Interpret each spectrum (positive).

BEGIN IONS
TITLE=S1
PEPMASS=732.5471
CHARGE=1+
291.217 4
233.175 17 C12H25O4+
175.133 47 C9H19O3+
157.123 5 C9H17O2+
117.091 100 C6H13O2+
115.075 25 C6H11O2+
101.096 8 C6H13O+
99.081 8 C6H11O+
97.065 3
87.044 3
END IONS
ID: [M+NH4]+ of C36H74O13, probably PPG (12), CC(O)COC(C)COC(C)COC(C)COC(C)COC(C)COC(C)COC(C)COC(C)COC(C)COC(C)COC(C)CO. Elutes at 9.9 min.
Possible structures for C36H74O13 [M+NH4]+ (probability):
- 89% PPG (12), CC(O)COC(C)COC(C)COC(C)COC(C)COC(C)COC(C)COC(C)COC(C)COC(C)COC(C)COC(C)CO
- 11% none of these

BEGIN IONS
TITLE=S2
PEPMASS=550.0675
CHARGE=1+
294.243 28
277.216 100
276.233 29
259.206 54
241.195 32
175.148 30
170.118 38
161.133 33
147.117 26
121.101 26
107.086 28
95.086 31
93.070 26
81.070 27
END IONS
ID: Small ions: 170.118 C9H16NO2+, 161.133 C12H17+, 147.117 C11H15+, 121.101 C9H13+, 107.086 C8H11+, 95.086 C7H11+, 93.070 C7H9+, 81.070 C6H9+. Elutes at 9.9 min.

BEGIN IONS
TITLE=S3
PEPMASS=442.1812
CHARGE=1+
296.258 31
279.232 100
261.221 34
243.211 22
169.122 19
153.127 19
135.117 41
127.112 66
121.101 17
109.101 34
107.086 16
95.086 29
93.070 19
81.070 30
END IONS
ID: Formula candidates: C21H33NO5PS+ (94% of fragment height). Small ions: 169.122 C10H17O2+, 153.127 C10H17O+, 135.117 C10H15+, 127.112 C8H15O+, 121.101 C9H13+, 109.101 C8H13+, 107.086 C8H11+, 95.086 C7H11+, 93.070 C7H9+, 81.070 C6H9+. Elutes at 10.0 min.

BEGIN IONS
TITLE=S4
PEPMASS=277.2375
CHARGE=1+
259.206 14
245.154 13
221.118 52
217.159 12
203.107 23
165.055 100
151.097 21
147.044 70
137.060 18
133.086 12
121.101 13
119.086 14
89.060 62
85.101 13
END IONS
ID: The ion is C15H33O4+. Elutes at 10.0 min.

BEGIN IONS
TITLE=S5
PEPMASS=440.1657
313.030 50 C14H14ClO4S+
294.243 95
277.216 100 C18H29O2+
259.206 36 C18H27O+
179.143 27 C12H19O+
133.101 30 C10H13+
123.080 33
121.101 54 C9H13+
119.086 28 C9H11+
109.101 34 C8H13+
107.085 28 C8H11+
95.086 28 C7H11+
93.070 39 C7H9+
81.070 37 C6H9+
END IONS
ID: Ion formula probably C22H31ClNO4S+. Elutes at 10.1 min.
Possible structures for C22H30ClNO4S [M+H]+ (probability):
- 11% Cc1cc(Cl)ccc1S(=O)(=O)NCC1C2CCC(CC2)C1C=CCCCC(=O)O
- 89% none of these

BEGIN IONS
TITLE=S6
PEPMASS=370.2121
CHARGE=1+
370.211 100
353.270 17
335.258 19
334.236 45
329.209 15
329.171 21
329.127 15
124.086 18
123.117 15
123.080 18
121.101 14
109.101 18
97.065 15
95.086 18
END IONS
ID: Mass differences fit HCl to 334.236. Small ions: 124.086 C6H10N3+, 123.117 C9H15+, 121.101 C9H13+, 109.101 C8H13+, 97.065 C6H9O+, 95.086 C7H11+. Elutes at 10.1 min.

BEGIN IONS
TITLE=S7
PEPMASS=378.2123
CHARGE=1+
361.078 36
337.176 100
222.975 47
141.091 40 C8H13O2+
137.096 52 C9H13O+
123.081 50
115.075 29 C6H11O2+
113.060 46 C6H9O2+
111.081 30 C7H11O+
101.060 41 C5H9O2+
99.044 97 C5H7O2+
97.065 94 C6H9O+
95.086 35 C7H11+
85.065 41 C5H9O+
END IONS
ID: The ion is C17H32NO8+. Elutes at 10.1 min.
Possible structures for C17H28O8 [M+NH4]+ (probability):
- 25% C(OCC(COCC1CO1)(COCC1CO1)COCC1CO1)C1CO1
- 75% none of these

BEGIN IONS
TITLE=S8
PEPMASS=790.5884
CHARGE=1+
768.115 4
291.217 3
233.175 11 C12H25O4+
175.133 35 C9H19O3+
157.123 6 C9H17O2+
123.042 4
117.091 100 C6H13O2+
115.076 25 C6H11O2+
101.096 5 C6H13O+
99.080 10 C6H11O+
97.065 7 C6H9O+
87.044 6 C4H7O2+
81.070 5 C6H9+
END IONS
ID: [M+NH4]+ of C39H80O14, probably CC(O)COC(C)COC(C)COC(C)COC(C)COC(C)COC(C)COC(C)COC(C)COC(C)COC(C)COC(C)COC(C)CO. Elutes at 10.1 min.
Possible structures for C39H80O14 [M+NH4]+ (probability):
- 76% CC(O)COC(C)COC(C)COC(C)COC(C)COC(C)COC(C)COC(C)COC(C)COC(C)COC(C)COC(C)COC(C)CO
- 24% none of these

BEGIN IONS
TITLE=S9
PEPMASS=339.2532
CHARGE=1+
304.235 59
296.259 57
279.232 65 C18H31O2+
209.079 100
149.133 38 C11H17+
137.058 51
127.112 47 C8H15O+
123.117 40 C9H15+
123.081 46
123.042 54
121.101 38 C9H13+
109.101 64 C8H13+
95.085 54 C7H11+
81.070 41 C6H9+
END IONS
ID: Likely formula C20H34O4 ([M+H]+, ion C20H35O4+). Elutes at 10.2 min.

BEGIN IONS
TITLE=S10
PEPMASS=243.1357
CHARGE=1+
243.137 100 C14H20NaO2+ precursor
225.128 4
201.128 4 C14H17O+
197.133 5
175.034 4
123.117 4 C9H15+
123.080 7
123.044 5 C7H7O2+
115.075 5 C6H11O2+
109.101 7 C8H13+
97.065 8 C6H9O+
95.086 9 C7H11+
83.086 4 C6H11+
81.070 5 C6H9+
END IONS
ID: [M+Na]+ of C14H20O2; best candidate, uncertain: 2,6-Di-tert-butyl-1,4-benzoquinone, CC(C)(C)C1=CC(=O)C=C(C(C)(C)C)C1=O. Another ion of the same compound would help confirm this. Elutes at 10.2 min.

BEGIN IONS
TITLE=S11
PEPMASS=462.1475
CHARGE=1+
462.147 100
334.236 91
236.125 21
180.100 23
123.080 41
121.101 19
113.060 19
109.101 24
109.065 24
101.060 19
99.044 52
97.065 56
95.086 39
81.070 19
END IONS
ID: Small ions: 121.101 C9H13+, 113.060 C6H9O2+, 109.101 C8H13+, 109.065 C7H9O+, 101.060 C5H9O2+, 99.044 C5H7O2+, 97.065 C6H9O+, 95.086 C7H11+, 81.070 C6H9+. Elutes at 10.3 min.

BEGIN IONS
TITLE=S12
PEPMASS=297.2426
280.235 85
279.232 100 C18H31O2+
184.141 25
149.133 36 C11H17+
142.131 40
141.127 43 C9H17O+
137.096 42 C9H13O+
135.117 27 C10H15+
123.117 41 C9H15+
121.101 42 C9H13+
109.101 95 C8H13+
107.086 23 C8H11+
95.086 52 C7H11+
81.070 56 C6H9+
END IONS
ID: Likely formula C18H32O3 ([M+H]+, ion C18H33O3+). Elutes at 10.3 min.

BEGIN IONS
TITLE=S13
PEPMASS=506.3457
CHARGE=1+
506.346 100 C27H49NNaO6+ precursor
393.132 13
333.242 9 C21H33O3+
219.176 5
123.081 9
121.101 5 C9H13+
119.086 84 C9H11+
111.081 6 C7H11O+
109.102 5 C8H13+
109.065 4 C7H9O+
99.044 9 C5H7O2+
97.065 14 C6H9O+
95.086 6 C7H11+
91.054 10 C7H7+
END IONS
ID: Ion formula probably C27H49NNaO6+. Another ion of the same compound would help confirm this. Elutes at 10.3 min.

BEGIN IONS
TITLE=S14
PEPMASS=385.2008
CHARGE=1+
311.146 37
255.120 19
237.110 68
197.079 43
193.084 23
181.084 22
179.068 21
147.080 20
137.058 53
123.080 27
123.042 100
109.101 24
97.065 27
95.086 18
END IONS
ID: Ion formula probably C23H29O5+. Another ion of the same compound would help confirm this. Much of the strong signal is not assigned to this ion. Elutes at 10.3 min.

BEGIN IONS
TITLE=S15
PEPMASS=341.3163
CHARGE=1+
296.294 21 C19H38NO+
296.259 100 C18H34NO2+
279.232 93
261.221 18
209.079 11
153.128 22 C10H17O+
137.057 12
135.117 16 C10H15+
123.042 17
121.101 17 C9H13+
109.101 16 C8H13+
107.086 13 C8H11+
95.086 22 C7H11+
81.070 16 C6H9+
END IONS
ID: Ion formula probably C20H41N2O2+. This scan alone may not settle the call. Elutes at 10.3 min.
Possible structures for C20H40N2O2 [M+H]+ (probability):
- 32% CC(C)CCC(CC(=O)NCCCN(C)C)C1CCOC(C)(C)C1
- 68% none of these

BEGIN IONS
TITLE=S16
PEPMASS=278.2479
278.247 33 C18H32NO+ precursor
261.222 77 C18H29O+
243.211 42 C18H27+
163.148 27 C12H19+
135.117 32 C10H15+
125.060 43
123.117 27 C9H15+
121.101 40 C9H13+
115.075 100
109.101 46 C8H13+
107.086 36 C8H11+
97.065 98 C6H9O+
95.086 88 C7H11+
81.070 97 C6H9+
END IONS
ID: The ion is C18H32NO+. Elutes at 10.3 min.

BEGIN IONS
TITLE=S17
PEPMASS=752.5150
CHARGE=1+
752.516 8 C38H74NO13+ precursor
277.217 35 C18H29O2+
233.191 37 C16H25O+
177.112 17 C8H17O4+
165.091 12 C10H13O2+
147.081 17 C10H11O+
133.086 69 C6H13O3+
131.070 11 C6H11O3+
123.081 9
121.065 24 C8H9O+
99.044 9 C5H7O2+
97.065 14 C6H9O+
89.060 100 C4H9O2+
87.044 23 C4H7O2+
END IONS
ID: [M+NH4]+ of C38H70O13; best candidate, uncertain: CC(C)(C)CC(C)(C)c1ccc(OCCOCCOCCOCCOCCOCCOCCOCCOCCOCCOCCOCCO)cc1. Elutes at 10.3 min.
Possible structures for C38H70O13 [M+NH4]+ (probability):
- 57% CC(C)(C)CC(C)(C)c1ccc(OCCOCCOCCOCCOCCOCCOCCOCCOCCOCCOCCOCCO)cc1
- 8% CCCCCCCCc1ccc(OCCOCCOCCOCCOCCOCCOCCOCCOCCOCCOCCOCCO)cc1
- 35% none of these

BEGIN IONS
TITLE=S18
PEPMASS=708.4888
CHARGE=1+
708.496 14 C36H70NO12+ precursor
691.464 11 C36H67O12+
321.243 9 C20H33O3+
277.216 42 C18H29O2+
233.190 23 C16H25O+
177.112 23 C8H17O4+
175.096 7 C8H15O4+
165.091 12 C10H13O2+
147.080 10 C10H11O+
133.086 67 C6H13O3+
131.070 10 C6H11O3+
121.065 21 C8H9O+
89.060 100 C4H9O2+
87.044 28 C4H7O2+
END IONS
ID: [M+NH4]+ of C36H66O12; best candidate, uncertain: Octoxynol-11, CC(C)(C)CC(C)(C)c1ccc(OCCOCCOCCOCCOCCOCCOCCOCCOCCOCCOCCO)cc1. Elutes at 10.4 min.
Possible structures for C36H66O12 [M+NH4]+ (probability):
- 57% Octoxynol-11, CC(C)(C)CC(C)(C)c1ccc(OCCOCCOCCOCCOCCOCCOCCOCCOCCOCCOCCO)cc1
- 8% CCCCCCCCc1ccc(OCCOCCOCCOCCOCCOCCOCCOCCOCCOCCOCCO)cc1
- 35% none of these

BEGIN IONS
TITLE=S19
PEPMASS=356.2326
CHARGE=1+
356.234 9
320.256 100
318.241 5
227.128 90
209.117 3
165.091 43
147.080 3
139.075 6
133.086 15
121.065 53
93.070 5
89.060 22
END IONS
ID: Mass differences fit HCl to 320.256. Small ions: 133.086 C6H13O3+, 121.065 C8H9O+, 93.070 C7H9+, 89.060 C4H9O2+. Possible markers: 89.060 (polyethylene glycol unit). Elutes at 10.4 min.

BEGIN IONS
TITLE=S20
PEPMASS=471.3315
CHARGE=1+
359.207 29 C18H31O7+
315.180 13 C16H27O6+
277.217 37 C18H29O2+
233.190 30 C16H25O+
209.117 18 C12H17O3+
209.079 26
177.112 15
165.091 54 C10H13O2+
147.080 15 C10H11O+
137.058 15
133.086 64
123.042 36
121.065 70 C8H9O+
89.060 100
END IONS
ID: [M+H]+ of C26H46O7; best candidate, uncertain: CC(C)(C)CC(C)(C)c1ccc(OCCOCCOCCOCCOCCOCCO)cc1. Likely class: Benzene and substituted derivatives. Elutes at 10.4 min.
Possible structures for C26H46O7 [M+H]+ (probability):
- 68% CC(C)(C)CC(C)(C)c1ccc(OCCOCCOCCOCCOCCOCCO)cc1
- 32% none of these

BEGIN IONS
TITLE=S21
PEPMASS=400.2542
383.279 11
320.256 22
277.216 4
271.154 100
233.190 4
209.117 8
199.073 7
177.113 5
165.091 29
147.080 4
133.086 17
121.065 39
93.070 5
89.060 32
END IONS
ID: Ion formula probably C18H40O7P+. The selected precursor is its M+1 isotope peak. Elutes at 10.5 min.

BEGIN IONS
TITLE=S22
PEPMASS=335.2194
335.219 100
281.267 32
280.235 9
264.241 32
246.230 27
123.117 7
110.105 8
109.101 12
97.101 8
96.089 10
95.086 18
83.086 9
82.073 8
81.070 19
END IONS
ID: Likely formula C18H32O4 ([M+Na]+, ion C18H32NaO4+). Elutes at 10.5 min.

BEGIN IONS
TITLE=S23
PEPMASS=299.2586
282.251 40
264.240 79
254.256 39
246.230 77
142.131 49
141.127 61 C9H17O+
123.117 44 C9H15+
109.101 54 C8H13+
98.105 39
97.101 75 C7H13+
96.089 44
95.086 90 C7H11+
83.086 75 C6H11+
81.070 100 C6H9+
END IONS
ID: Likely formula C18H34O3 ([M+H]+, ion C18H35O3+). Likely class: Fatty Acyls. Elutes at 10.5 min.

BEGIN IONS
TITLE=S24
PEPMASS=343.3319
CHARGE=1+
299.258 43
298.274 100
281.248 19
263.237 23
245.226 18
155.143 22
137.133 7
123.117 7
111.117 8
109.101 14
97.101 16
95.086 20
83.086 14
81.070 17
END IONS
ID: Mass differences fit C2H7N to 298.274. Small ions: 155.143 C10H19O+, 137.133 C10H17+, 123.117 C9H15+, 111.117 C8H15+, 109.101 C8H13+, 97.101 C7H13+, 95.086 C7H11+, 83.086 C6H11+, 81.070 C6H9+. Elutes at 10.5 min.

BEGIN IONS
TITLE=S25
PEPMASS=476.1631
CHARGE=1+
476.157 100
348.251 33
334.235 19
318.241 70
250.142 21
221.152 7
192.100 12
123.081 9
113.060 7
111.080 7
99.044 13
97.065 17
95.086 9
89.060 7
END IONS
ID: Small ions: 113.060 C6H9O2+, 111.080 C7H11O+, 99.044 C5H7O2+, 97.065 C6H9O+, 95.086 C7H11+, 89.060 C4H9O2+. Elutes at 10.6 min.

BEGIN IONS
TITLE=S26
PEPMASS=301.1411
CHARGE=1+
301.141 100 C16H22NaO4+ precursor
284.180 7
283.206 8
269.155 8
123.081 9
123.042 8 C5H8NaO2+
121.101 6 C9H13+
115.075 7 C6H11O2+
109.101 13 C8H13+
107.086 7 C8H11+
101.060 8 C5H9O2+
97.065 12 C6H9O+
95.086 8 C7H11+
89.060 7
END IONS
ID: Ion formula probably C16H22NaO4+. Elutes at 10.6 min.

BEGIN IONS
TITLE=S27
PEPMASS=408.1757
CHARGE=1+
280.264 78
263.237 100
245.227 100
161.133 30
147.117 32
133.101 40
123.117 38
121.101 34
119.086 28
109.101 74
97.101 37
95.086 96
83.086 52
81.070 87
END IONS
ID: Formula candidates: C22H31ClNO2S+ (93% of fragment height). Small ions: 161.133 C12H17+, 147.117 C11H15+, 133.101 C10H13+, 123.117 C9H15+, 121.101 C9H13+, 119.086 C9H11+, 109.101 C8H13+, 97.101 C7H13+, 95.086 C7H11+, 83.086 C6H11+, 81.070 C6H9+. Elutes at 10.7 min.

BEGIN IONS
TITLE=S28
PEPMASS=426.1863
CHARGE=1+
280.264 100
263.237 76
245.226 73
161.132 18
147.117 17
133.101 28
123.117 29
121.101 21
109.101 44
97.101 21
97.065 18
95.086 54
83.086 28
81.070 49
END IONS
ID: Small ions: 161.132 C12H17+, 147.117 C11H15+, 133.101 C10H13+, 123.117 C9H15+, 121.101 C9H13+, 109.101 C8H13+, 97.101 C7H13+, 97.065 C6H9O+, 95.086 C7H11+, 83.086 C6H11+, 81.070 C6H9+. Elutes at 10.7 min.

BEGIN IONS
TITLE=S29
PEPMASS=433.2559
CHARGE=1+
197.078 24 C8H14NaO4+
143.070 100 C7H11O3+
137.058 26 C6H10NaO2+
135.117 17 C10H15+
125.060 19 C7H9O2+
123.080 20
123.042 49 C5H8NaO2+
119.085 24 C9H11+
109.101 21 C8H13+
109.065 18 C7H9O+
107.085 17 C8H11+
97.065 28 C6H9O+
95.086 20 C7H11+
83.049 30 C5H7O+
END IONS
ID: Likely formula C23H38O6 ([M+Na]+, ion C23H38NaO6+). Another ion of the same compound would help confirm this. Elutes at 10.8 min.

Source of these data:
Source given for the study: environmental samples
Instrument: Q Exactive
Extract: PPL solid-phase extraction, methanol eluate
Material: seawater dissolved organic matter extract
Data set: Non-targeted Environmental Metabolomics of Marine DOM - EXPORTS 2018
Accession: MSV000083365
